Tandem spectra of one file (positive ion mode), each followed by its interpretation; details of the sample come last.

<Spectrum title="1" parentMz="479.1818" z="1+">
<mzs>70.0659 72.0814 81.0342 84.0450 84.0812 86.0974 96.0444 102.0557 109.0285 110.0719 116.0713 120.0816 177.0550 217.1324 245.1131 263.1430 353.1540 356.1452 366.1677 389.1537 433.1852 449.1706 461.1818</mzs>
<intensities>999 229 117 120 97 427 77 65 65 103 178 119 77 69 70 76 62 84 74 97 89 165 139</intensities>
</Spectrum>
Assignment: Fragments with one fitting formula: 120.0816 C8H10N+, 116.0713 C5H10NO2+, 110.0719 C5H8N3+, 109.0285 C6H5O2+, 102.0557 C4H8NO2+, 86.0974 C5H12N+, 84.0812 C5H10N+, 84.0450 C4H6NO+, 81.0342 C5H5O+, 72.0814 C4H10N+, 70.0659 C4H8N+. Often a marker: 86.0974 (leucine or isoleucine immonium), 70.0659 (proline immonium); isomers are possible. No formula scored well. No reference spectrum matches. Eluted at 8.6 min.

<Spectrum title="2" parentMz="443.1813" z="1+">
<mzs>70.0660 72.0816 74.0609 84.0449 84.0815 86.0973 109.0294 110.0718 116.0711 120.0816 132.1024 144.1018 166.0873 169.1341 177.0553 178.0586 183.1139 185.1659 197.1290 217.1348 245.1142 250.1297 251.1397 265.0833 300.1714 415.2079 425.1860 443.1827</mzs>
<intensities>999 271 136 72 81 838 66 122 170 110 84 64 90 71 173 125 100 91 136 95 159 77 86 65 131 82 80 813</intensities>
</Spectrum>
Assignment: Tentative formulas, best first: C23H27N2O7+, score 0.62. If right, neutral C23H26N2O7, [M+H]+. Under C23H27N2O7+: fragments: 265.0833 C12H13N2O5+, 251.1397 C13H19N2O3+, 250.1297 C10H20NO6+, 245.1142 C10H17N2O5+, 217.1348 C13H17N2O+, 197.1290 C10H17N2O2+, 183.1139 C9H15N2O2+, 177.0553 C10H9O3+, 169.1341 C9H17N2O+, 166.0873 C9H12NO2+, 144.1018 C7H14NO2+, 132.1024 C6H14NO2+, 120.0816 C8H10N+, 116.0711 C5H10NO2+, 109.0294 C6H5O2+, 86.0973 C5H12N+, 84.0815 C5H10N+, 84.0449 C4H6NO+, 74.0609 C3H8NO+, 72.0816 C4H10N+, 70.0660 C4H8N+. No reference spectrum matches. Eluted at 8.6 min.

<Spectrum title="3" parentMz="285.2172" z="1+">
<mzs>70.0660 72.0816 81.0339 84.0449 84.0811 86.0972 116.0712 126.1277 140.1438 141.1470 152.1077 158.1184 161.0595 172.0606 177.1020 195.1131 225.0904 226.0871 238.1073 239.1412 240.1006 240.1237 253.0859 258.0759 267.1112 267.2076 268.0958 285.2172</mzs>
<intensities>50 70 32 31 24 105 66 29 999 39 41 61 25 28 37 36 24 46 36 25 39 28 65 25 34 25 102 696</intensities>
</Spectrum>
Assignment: Tentative formulas, best first: C15H29N2O3+, score 0.91. If right, neutral C15H28N2O3, [M+H]+. Under C15H29N2O3+: assigned ions: 158.1184 C8H16NO2+, 152.1077 C9H14NO+, 140.1438 C9H18N+, 116.0712 C5H10NO2+, 86.0972 C5H12N+, 72.0816 C4H10N+, 70.0660 C4H8N+. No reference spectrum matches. Eluted at 8.6 min.

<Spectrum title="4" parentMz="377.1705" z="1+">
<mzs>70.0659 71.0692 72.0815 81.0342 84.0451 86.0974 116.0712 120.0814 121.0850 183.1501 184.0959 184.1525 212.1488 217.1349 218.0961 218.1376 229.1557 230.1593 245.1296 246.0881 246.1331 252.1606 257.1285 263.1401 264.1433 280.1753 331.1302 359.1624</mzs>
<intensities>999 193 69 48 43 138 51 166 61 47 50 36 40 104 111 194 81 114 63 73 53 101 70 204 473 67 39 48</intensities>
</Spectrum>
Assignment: Ion formula probably C19H25N2O6+. This ion alone may not settle the call. Confidence 0.54. Eluted at 8.6 min.
Peaks: 70.0659 C4H8N+ | 72.0815 C4H10N+ | 81.0342 C5H5O+ | 84.0451 C4H6NO+ | 86.0974 C5H12N+ | 116.0712 C5H10NO2+ | 120.0814 C8H10N+ | 183.1501 C10H19N2O+ | 217.1349 C13H17N2O+ | 229.1557 C11H21N2O3+ | 245.1296 C14H17N2O2+ | 252.1606 C14H22NO3+ | 263.1401 C14H19N2O3+ | 359.1624 C19H23N2O5+ loss of H2O

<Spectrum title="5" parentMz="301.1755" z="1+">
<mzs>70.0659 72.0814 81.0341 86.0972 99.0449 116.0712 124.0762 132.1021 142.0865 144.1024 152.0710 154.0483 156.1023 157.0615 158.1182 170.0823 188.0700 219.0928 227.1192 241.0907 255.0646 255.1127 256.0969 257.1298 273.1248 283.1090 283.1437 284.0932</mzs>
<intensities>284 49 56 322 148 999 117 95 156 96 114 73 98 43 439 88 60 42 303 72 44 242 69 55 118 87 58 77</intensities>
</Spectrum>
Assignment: Likely formula C14H24N2O5 ([M+H]+, ion C14H25N2O5+). Likely class: Carboxylic acids and derivatives. Confidence 0.85. Eluted at 8.6 min.
Peaks: 70.0659 C4H8N+ | 72.0814 C4H10N+ | 81.0341 C5H5O+ | 86.0972 C5H12N+ | 99.0449 C5H7O2+ | 116.0712 C5H10NO2+ | 124.0762 C7H10NO+ | 132.1021 C6H14NO2+ | 142.0865 C7H12NO2+ | 144.1024 C7H14NO2+ | 152.0710 C8H10NO2+ | 156.1023 C8H14NO2+ | 157.0615 C6H9N2O3+ | 158.1182 C8H16NO2+ | 170.0823 C8H12NO3+

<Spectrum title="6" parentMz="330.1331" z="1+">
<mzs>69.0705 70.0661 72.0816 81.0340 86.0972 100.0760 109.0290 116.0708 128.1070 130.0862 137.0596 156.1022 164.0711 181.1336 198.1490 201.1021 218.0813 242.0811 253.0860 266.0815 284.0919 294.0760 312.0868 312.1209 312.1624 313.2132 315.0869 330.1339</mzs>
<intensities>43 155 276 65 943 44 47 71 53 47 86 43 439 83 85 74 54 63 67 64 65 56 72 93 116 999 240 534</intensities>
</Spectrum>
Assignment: Fragments with one fitting formula: 116.0708 C5H10NO2+, 86.0972 C5H12N+, 81.0340 C5H5O+, 72.0816 C4H10N+. Often a marker: 86.0972 (leucine or isoleucine immonium); isomers are possible. No formula scored well. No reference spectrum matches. Eluted at 8.6 min.

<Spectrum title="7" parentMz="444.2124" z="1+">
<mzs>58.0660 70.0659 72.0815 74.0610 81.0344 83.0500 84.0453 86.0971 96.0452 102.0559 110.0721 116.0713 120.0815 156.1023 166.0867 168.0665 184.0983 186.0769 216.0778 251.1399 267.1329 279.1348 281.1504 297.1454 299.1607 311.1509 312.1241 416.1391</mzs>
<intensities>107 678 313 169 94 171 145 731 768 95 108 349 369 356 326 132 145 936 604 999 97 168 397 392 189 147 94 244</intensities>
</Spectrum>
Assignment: Tentative formulas, best first: C23H30N3O6+, score 0.63. If right, neutral C23H29N3O6, [M+H]+. Under C23H30N3O6+: fragments: 312.1241 C18H18NO4+, 311.1509 C16H23O6+, 299.1607 C14H23N2O5+, 297.1454 C14H21N2O5+, 281.1504 C14H21N2O4+, 279.1348 C14H19N2O4+, 251.1399 C13H19N2O3+, 216.0778 C11H10N3O2+, 186.0769 C8H12NO4+, 184.0983 C9H14NO3+, 168.0665 C8H10NO3+, 166.0867 C9H12NO2+, 156.1023 C8H14NO2+, 120.0815 C8H10N+, 116.0713 C5H10NO2+, 110.0721 C5H8N3+, 102.0559 C4H8NO2+, 96.0452 C5H6NO+, 86.0971 C5H12N+, 84.0453 C4H6NO+, 83.0500 C5H7O+, 81.0344 C5H5O+, 74.0610 C3H8NO+, 72.0815 C4H10N+, 70.0659 C4H8N+, 58.0660 C3H8N+. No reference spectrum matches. Eluted at 8.6 min.

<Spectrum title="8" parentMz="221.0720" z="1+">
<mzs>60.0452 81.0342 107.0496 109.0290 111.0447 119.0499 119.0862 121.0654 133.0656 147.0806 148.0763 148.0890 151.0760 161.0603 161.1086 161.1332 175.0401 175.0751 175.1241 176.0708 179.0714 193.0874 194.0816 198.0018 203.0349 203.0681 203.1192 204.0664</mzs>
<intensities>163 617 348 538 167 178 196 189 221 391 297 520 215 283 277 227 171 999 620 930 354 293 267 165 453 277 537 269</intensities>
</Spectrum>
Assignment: Fragments with one fitting formula: 121.0654 C8H9O+, 119.0862 C9H11+, 107.0496 C7H7O+, 81.0342 C5H5O+, 60.0452 C2H6NO+. No formula scored well. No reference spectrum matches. Eluted at 8.6 min.

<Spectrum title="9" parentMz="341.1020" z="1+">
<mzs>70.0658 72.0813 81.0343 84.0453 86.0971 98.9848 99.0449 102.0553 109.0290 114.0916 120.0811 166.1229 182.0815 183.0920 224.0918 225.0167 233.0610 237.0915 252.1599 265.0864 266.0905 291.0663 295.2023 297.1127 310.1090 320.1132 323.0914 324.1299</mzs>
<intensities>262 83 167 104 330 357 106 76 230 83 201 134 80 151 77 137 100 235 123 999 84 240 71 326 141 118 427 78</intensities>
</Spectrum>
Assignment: Neutral losses: CO2 to 297.1127. Fragments with one fitting formula: 120.0811 C8H10N+, 114.0916 C6H12NO+, 109.0290 C6H5O2+, 102.0553 C4H8NO2+, 99.0449 C5H7O2+, 86.0971 C5H12N+, 84.0453 C4H6NO+, 81.0343 C5H5O+, 72.0813 C4H10N+, 70.0658 C4H8N+. Often a marker: 120.0811 (phenylalanine immonium), 86.0971 (leucine or isoleucine immonium), 70.0658 (proline immonium); isomers are possible. No formula scored well. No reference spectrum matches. Eluted at 8.6 min.

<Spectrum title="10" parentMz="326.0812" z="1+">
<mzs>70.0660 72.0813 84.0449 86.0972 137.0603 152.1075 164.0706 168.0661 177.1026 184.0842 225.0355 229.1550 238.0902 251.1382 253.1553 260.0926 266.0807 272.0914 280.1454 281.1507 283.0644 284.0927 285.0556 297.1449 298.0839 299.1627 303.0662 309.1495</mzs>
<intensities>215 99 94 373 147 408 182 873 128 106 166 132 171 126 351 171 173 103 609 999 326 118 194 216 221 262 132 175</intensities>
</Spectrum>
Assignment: Fragments with one fitting formula: 168.0661 C8H10NO3+, 152.1075 C9H14NO+, 86.0972 C5H12N+, 84.0449 C4H6NO+, 72.0813 C4H10N+, 70.0660 C4H8N+. Often a marker: 86.0972 (leucine or isoleucine immonium), 70.0660 (proline immonium); isomers are possible. No formula scored well. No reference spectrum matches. Eluted at 8.6 min.

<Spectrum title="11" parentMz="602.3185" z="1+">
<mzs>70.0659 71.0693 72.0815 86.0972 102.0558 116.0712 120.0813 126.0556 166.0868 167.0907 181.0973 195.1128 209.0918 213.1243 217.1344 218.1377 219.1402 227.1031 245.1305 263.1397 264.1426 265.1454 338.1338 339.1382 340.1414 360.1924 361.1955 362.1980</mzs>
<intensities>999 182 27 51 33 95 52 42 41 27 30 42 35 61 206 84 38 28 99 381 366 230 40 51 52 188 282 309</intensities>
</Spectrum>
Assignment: Fragments with one fitting formula: 120.0813 C8H10N+, 116.0712 C5H10NO2+, 86.0972 C5H12N+, 70.0659 C4H8N+. Often a marker: 70.0659 (proline immonium); isomers are possible. No formula scored well. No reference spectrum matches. Eluted at 8.6 min.

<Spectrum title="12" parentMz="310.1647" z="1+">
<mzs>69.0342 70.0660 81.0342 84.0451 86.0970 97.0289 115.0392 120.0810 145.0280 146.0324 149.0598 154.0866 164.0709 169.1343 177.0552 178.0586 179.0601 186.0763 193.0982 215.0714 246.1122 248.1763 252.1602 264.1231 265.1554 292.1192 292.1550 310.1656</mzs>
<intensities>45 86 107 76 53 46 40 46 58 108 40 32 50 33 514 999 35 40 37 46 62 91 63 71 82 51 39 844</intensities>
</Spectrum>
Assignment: Fragments with one fitting formula: 86.0970 C5H12N+, 84.0451 C4H6NO+, 81.0342 C5H5O+, 70.0660 C4H8N+. No formula scored well. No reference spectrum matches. Eluted at 8.6 min.

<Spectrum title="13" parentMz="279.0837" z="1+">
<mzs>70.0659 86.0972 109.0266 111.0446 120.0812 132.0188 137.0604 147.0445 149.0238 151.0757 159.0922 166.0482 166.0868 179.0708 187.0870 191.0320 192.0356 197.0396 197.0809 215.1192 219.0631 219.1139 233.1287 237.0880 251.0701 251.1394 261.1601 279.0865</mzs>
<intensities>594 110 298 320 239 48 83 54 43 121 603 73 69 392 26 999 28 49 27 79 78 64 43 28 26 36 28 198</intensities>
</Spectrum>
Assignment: Fragments with one fitting formula: 159.0922 C10H11N2+, 137.0604 C8H9O2+, 120.0812 C8H10N+, 111.0446 C6H7O2+, 70.0659 C4H8N+. Often a marker: 159.0922 (tryptophan immonium), 120.0812 (phenylalanine immonium), 70.0659 (proline immonium); isomers are possible. No formula scored well. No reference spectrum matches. Eluted at 8.6 min.

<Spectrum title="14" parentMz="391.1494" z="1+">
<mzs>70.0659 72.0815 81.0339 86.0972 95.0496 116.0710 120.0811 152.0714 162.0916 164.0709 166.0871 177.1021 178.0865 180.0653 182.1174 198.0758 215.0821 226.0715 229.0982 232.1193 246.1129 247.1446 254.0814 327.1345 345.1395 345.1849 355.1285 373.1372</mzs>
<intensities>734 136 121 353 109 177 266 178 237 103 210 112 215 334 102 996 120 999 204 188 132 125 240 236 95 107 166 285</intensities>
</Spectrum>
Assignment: Ion formula probably C19H23N2O7+. Confidence 0.56. Eluted at 8.6 min.
Peaks: 70.0659 C4H8N+ | 72.0815 C4H10N+ | 81.0339 C5H5O+ | 86.0972 C5H12N+ | 95.0496 C6H7O+ | 116.0710 C5H10NO2+ | 120.0811 C8H10N+ | 152.0714 C8H10NO2+ | 162.0916 C10H12NO+ | 164.0709 C9H10NO2+ | 166.0871 C9H12NO2+ | 177.1021 C10H13N2O+ | 178.0865 C10H12NO2+ | 180.0653 C9H10NO3+ | 182.1174 C10H16NO2+ | 215.0821 C12H11N2O2+ | 226.0715 C10H12NO5+ | 229.0982 C13H13N2O2+ | 232.1193 C10H18NO5+ | 246.1129 C14H16NO3+ | 247.1446 C14H19N2O2+ | 254.0814 C15H12NO3+ | 327.1345 C18H19N2O4+ loss of CH2O2 + H2O

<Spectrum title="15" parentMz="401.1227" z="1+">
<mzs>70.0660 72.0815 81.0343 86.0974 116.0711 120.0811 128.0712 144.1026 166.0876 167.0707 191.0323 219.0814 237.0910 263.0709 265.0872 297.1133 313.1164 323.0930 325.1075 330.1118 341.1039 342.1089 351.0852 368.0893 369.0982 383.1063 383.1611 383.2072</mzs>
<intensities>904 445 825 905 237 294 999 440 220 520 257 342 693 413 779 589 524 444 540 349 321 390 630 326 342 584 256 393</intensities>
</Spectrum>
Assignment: Neutral losses: CH4O to 369.0982, C2H4O2 to 341.1039. Fragments with one fitting formula: 166.0876 C9H12NO2+, 144.1026 C7H14NO2+, 128.0712 C6H10NO2+, 120.0811 C8H10N+, 116.0711 C5H10NO2+, 86.0974 C5H12N+, 81.0343 C5H5O+, 72.0815 C4H10N+, 70.0660 C4H8N+. Often a marker: 120.0811 (phenylalanine immonium), 86.0974 (leucine or isoleucine immonium), 70.0660 (proline immonium); isomers are possible. No formula scored well. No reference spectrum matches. Eluted at 8.6 min.

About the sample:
Source given for the study: cereal vinegar sediment (food)
MS platform: Q Exactive HF-X
Study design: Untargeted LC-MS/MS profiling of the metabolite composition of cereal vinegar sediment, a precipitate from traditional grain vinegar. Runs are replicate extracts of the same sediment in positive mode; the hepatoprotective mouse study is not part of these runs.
Material: cereal vinegar sediment
Method: positive mode, HSS T3, Q Exactive HF-X
Extract: 80% methanol
Data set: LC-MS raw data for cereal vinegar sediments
Tags: cereal vinegar sediment, LC-MS
